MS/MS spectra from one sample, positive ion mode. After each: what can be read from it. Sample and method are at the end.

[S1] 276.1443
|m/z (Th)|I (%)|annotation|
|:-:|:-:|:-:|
|258.1330|100|C12H20NO5+ loss of H2O|
|148.0615|31|C5H10NO4+ loss of C7H12O2|
|130.0491|31|C5H8NO3+ loss of C7H14O3|
|259.1407|18||
|111.0809|12|C7H11O+ loss of C5H11NO5|
|197.1614|11||
|163.1102|9|C11H15O+ loss of CH7NO5|
|234.1668|9||
|237.0708|9||
|223.1311|9||
|246.0995|8|C10H16NO6+ loss of C2H6|
|258.2343|8||
|260.1417|8||
|179.1084|8|C11H15O2+ loss of CH7NO4|
What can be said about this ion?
C12H22NO6+; most likely C12H21NO6 as [M+H]+. No structure assigned. Likely class: Carboxylic acids and derivatives. A better scan would help confirm this. RT = 139 s.
Chance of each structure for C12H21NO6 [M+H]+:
  CCCC(O)CCC(=O)NC(CCC(=O)O)C(=O)O (in silico): 0.07
  2-(3-hydroxyheptanoylamino)pentanedioic acid, CCCCC(O)CC(=O)NC(CCC(=O)O)C(=O)O (in silico): 0.07
  not listed: 0.86

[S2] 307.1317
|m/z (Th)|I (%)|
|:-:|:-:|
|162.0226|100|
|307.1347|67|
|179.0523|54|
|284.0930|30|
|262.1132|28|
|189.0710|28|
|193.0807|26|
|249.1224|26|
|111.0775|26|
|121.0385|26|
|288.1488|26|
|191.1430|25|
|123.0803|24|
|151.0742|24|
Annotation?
Mass differences fit CH3NO to 262.1132. RT = 140 s

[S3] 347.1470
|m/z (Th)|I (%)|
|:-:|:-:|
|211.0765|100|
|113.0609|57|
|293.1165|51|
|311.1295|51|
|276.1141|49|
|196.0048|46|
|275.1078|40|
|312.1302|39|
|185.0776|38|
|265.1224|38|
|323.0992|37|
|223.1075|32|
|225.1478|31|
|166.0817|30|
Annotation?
Tentative composition C19H23O6+. A better scan would help confirm this. Much of the strong signal is not assigned to this ion. RT = 140 s

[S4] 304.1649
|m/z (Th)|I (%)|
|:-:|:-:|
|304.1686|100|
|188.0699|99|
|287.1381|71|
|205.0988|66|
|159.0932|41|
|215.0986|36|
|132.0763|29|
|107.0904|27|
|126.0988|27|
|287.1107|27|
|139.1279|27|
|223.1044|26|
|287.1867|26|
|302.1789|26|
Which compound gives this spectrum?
[M+H]+ of C16H21N3O3; a weak lead is Val-trp, CC(C)C(N)C(=O)NC(Cc1c[nH]c2ccccc12)C(=O)O or something close to it. RT = 142 s

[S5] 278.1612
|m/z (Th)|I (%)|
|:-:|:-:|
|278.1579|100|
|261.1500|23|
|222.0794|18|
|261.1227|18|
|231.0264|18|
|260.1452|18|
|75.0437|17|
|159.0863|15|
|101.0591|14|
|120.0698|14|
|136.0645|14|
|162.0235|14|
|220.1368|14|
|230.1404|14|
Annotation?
Tentative composition C12H24NO6+. This ion alone may not settle the call. RT = 142 s

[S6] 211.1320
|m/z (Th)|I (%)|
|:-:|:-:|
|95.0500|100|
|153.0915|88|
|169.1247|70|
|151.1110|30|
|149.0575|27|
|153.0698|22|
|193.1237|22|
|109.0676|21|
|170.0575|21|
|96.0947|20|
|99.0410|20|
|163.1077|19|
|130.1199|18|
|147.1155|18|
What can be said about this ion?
C12H19O3+; most likely C12H18O3 as [M+H]+. No structure assigned. Much of the strong signal is not assigned to this ion. RT = 142 s

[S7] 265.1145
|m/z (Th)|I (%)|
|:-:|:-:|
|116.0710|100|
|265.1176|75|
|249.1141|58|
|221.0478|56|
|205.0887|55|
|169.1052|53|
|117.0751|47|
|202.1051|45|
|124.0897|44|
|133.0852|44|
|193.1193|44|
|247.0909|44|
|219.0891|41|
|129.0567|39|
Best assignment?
Tentative composition C11H18N2NaO4+. This ion alone may not settle the call. RT = 143 s

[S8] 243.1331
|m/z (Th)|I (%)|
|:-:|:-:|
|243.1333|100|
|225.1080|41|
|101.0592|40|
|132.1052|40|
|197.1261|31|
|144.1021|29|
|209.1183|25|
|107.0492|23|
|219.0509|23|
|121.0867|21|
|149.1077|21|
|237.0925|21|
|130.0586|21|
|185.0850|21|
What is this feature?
Composition C11H19N2O4+; not identified further. A better scan would help confirm this. RT = 144 s

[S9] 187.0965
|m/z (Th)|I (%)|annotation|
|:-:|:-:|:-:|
|187.0976|100|C9H15O4+ (precursor)|
|123.0815|58|C8H11O+ loss of CH2O2 + H2O|
|169.0857|49|C9H13O3+ loss of H2O|
|141.0903|32|C8H13O2+ loss of CH2O2|
|151.0750|27|C9H11O2+ loss of 2 H2O|
|124.0867|15||
|171.1012|14||
|95.0877|13||
|142.0940|12||
|105.0699|12|C8H9+ loss of CH6O4|
|152.0809|11||
|159.1037|10||
|170.0915|9||
|143.0689|7|C7H11O3+ loss of C2H4O|
Identity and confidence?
C9H15O4+; most likely C9H14O4 as [M+H]+. No structure assigned. RT = 146 s

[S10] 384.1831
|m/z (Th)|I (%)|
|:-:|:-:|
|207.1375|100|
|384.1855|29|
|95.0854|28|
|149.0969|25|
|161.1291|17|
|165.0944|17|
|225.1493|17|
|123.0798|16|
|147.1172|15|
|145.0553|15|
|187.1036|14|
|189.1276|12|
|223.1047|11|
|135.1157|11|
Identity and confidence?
Candidate ion formulas, none certain: C19H30NO5S+ 0.38. RT = 146 s

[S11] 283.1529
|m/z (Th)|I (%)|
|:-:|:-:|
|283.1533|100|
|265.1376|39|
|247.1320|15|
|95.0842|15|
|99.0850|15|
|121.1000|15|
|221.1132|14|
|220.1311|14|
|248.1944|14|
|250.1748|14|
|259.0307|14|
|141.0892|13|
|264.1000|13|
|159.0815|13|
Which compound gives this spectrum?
Tentative composition C15H23O5+. A better scan would help confirm this. RT = 146 s

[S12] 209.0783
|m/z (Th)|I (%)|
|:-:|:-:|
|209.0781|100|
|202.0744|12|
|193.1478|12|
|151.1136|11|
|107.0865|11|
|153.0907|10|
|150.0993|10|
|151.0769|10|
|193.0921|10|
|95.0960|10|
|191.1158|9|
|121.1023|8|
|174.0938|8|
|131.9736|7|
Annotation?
Composition C9H14NaO4+; not identified further. This ion alone may not settle the call. RT = 147 s

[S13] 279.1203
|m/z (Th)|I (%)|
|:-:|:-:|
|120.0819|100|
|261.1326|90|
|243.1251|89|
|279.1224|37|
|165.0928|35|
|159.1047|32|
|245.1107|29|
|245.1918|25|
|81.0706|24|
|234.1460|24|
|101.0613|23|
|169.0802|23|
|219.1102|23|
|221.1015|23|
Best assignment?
Fragments with one fitting formula: 101.0613 C5H9O2+, 81.0706 C6H9+. RT = 148 s

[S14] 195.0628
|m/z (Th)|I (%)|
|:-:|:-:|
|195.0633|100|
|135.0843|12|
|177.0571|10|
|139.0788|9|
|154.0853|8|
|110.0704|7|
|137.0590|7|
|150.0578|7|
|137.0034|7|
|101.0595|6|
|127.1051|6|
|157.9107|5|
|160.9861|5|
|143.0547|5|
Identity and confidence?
Tentative composition C8H12NaO4+. This ion alone may not settle the call. RT = 150 s

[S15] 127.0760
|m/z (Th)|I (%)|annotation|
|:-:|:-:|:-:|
|127.0758|100|C7H11O2+ (precursor)|
|85.0658|40|C5H9O+ loss of C2H2O|
|86.0686|19||
|83.0568|17||
Which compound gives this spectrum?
Tentative composition C7H11O2+. RT = 150 s.
Chance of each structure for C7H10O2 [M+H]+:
  3-methylbuta-1,3-dien-2-yl acetate, C=C(C)C(=C)OC(C)=O: 0.27
  not listed: 0.73

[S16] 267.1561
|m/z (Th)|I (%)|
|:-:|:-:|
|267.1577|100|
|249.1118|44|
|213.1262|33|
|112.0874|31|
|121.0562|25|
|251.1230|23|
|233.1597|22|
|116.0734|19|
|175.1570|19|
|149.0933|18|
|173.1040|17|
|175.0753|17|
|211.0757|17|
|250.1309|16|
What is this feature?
Tentative composition C15H23O4+. A better scan would help confirm this. Much of the strong signal is not assigned to this ion. RT = 150 s

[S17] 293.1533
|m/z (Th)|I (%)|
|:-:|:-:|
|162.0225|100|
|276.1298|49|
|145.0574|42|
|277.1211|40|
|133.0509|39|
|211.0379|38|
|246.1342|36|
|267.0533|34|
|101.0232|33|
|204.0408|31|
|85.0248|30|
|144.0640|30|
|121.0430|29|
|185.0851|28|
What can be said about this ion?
Candidate ion formulas, none certain: C12H25N2O4S+ 0.59. Top candidate: [M+H]+ of C12H24N2O4S. Assuming C12H25N2O4S+: assigned ions: 277.1211 C11H21N2O4S+, 276.1298 C12H22NO4S+, 162.0225 C5H8NO3S+, 144.0640 C6H10NO3+, 133.0509 C5H9O4+, 121.0430 C3H9N2OS+, 101.0232 C4H5O3+. RT = 152 s

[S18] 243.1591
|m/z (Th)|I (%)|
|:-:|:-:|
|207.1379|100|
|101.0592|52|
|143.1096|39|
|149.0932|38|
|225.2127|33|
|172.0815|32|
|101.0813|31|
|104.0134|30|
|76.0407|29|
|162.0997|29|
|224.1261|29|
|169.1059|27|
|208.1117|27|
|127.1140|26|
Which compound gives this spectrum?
Tentative composition C13H23O4+. A better scan would help confirm this. Much of the strong signal is not assigned to this ion. RT = 152 s

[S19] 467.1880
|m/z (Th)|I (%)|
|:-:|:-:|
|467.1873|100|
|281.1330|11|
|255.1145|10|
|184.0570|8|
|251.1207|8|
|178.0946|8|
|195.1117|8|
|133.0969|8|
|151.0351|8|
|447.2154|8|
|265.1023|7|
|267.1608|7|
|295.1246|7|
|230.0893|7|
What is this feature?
Tentative composition C21H32NaO10+. This ion alone may not settle the call. RT = 153 s

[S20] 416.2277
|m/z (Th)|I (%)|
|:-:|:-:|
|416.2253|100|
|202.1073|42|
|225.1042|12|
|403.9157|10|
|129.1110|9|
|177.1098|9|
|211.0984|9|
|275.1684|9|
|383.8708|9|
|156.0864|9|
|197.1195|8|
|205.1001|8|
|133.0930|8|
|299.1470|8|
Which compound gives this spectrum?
Composition C20H34NO8+; not identified further. A better scan would help confirm this. RT = 156 s

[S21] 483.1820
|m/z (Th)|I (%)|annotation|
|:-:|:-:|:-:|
|483.1848|100|C21H32NaO11+ (precursor)|
|315.1239|21||
|137.0580|19||
|283.1562|13|C15H23O5+|
|253.1347|13||
|235.1278|12|C12H20NaO3+|
|481.2590|12||
|313.0515|10|C11H14NaO9+ loss of C10H18O2|
|239.1236|10|C11H20NaO4+|
|399.1232|10|C16H24NaO10+ loss of C5H8O|
|223.0717|9||
|315.1586|9||
|167.0351|9|C8H7O4+|
|295.1375|9|C12H23O8+ loss of C9H9NaO3|
Best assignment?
[M+Na]+ of C21H32O11; a weak lead is CC(CCc1ccc(O)cc1)OC1OC(COC2OCC(O)(CO)C2O)C(O)C(O)C1O or something close to it. This ion alone may not settle the call. RT = 156 s

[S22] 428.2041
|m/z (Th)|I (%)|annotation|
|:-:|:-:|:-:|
|428.2036|100|C17H35NO9P+ (precursor)|
|184.0735|80|C5H15NO4P+|
|104.1075|31|C5H14NO+|
|392.4159|10||
|410.1979|10|C17H33NO8P+ loss of H2O|
|219.0596|9||
|187.1388|9||
|360.2989|8||
|125.0522|8||
|235.2072|8|C16H27O+ loss of CH8NO8P|
|426.2534|8||
|207.1043|8||
|231.1414|8||
|273.1537|8||
Which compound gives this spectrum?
Tentatively the lipid LPC 9:1;O2 (C17H34NO9P, [M+H]+). RT = 157 s

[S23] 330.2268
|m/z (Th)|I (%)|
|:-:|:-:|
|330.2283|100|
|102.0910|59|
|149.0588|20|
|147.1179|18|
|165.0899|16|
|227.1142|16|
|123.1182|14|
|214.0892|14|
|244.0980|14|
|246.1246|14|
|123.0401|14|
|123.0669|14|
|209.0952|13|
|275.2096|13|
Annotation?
Composition C17H32NO5+; not identified further. A better scan would help confirm this. RT = 157 s

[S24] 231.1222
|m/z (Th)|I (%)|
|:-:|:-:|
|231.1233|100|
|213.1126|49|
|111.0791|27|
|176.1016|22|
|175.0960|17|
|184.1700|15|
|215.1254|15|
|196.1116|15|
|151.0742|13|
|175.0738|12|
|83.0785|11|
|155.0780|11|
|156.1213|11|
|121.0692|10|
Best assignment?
Tentative composition C11H19O5+. A better scan would help confirm this. RT = 158 s

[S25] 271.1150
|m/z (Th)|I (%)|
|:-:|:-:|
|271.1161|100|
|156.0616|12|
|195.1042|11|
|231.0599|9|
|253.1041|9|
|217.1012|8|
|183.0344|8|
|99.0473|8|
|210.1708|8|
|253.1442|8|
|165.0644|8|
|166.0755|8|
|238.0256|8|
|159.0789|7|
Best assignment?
Composition C11H20NaO6+; not identified further. This ion alone may not settle the call. RT = 159 s

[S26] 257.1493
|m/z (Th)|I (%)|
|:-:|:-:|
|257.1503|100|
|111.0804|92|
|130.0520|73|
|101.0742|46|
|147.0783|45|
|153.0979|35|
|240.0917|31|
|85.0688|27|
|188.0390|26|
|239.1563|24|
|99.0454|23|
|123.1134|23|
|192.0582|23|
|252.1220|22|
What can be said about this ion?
Tentative composition C12H21N2O4+. RT = 159 s

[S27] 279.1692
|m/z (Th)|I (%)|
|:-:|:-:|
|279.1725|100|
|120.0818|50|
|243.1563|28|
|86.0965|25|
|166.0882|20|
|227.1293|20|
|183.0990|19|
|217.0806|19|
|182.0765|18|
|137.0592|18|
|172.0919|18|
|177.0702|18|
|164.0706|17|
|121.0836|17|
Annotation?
Composition C15H23N2O3+; not identified further. A better scan would help confirm this. Much of the strong signal is not assigned to this ion. RT = 159 s

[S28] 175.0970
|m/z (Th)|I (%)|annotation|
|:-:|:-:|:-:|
|175.0969|100|C8H15O4+ (precursor)|
|111.0816|36|C7H11O+ loss of CH2O2 + H2O|
|157.0856|31|C8H13O3+ loss of H2O|
|129.0906|14|C7H13O2+ loss of CH2O2|
|83.0775|9||
|113.0613|9|C6H9O2+ loss of C2H6O2|
|114.0481|9||
|113.0930|7||
|95.0847|6|C7H11+ loss of CH4O4|
|97.0693|6||
|152.0646|6||
|168.1153|6||
|139.0973|6||
|130.0994|5||
Which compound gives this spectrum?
C8H15O4+; most likely C8H14O4 as [M+H]+. No structure assigned. RT = 160 s

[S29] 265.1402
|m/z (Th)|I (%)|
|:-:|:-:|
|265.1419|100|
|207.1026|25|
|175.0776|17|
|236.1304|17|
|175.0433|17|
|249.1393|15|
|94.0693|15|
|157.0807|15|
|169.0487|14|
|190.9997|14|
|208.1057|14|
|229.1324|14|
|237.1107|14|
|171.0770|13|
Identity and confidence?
Tentative composition C15H21O4+. A better scan would help confirm this. RT = 160 s

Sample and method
Species: Homo sapiens
Instrument: maXis
Time: Week 9
Clinical group: healthy
Material: skin swab, armpit
Method: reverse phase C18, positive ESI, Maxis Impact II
Study: Lululemon clothes study
Tags: clothes, beauty
